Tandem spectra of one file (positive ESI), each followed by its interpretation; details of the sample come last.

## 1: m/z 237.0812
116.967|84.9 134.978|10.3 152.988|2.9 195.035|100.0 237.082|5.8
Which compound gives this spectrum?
Reads as calcium adduct ion (CaC8H21O3S+). Confidence 0.93. Elutes at 12.4 min.

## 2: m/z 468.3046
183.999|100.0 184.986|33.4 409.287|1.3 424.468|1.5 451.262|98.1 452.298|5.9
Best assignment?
Tentative composition C22H47NO7P+. Elutes at 12.3 min.

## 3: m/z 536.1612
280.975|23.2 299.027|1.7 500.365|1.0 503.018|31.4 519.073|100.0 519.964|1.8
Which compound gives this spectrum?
Likely siloxane background ion. A better scan would help confirm this. Confidence 0.93. Elutes at 12.2 min.

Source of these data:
Species: Mus musculus
This injection: material: lung; strain: C57BL/6J; method: LC-MS/MS lipidomics, HSS T3 column, Velos Orbitrap, positive mode
Data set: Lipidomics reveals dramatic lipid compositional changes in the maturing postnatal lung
Keywords: lipidomics, metabolomics, lung, development, proteomics
Accession: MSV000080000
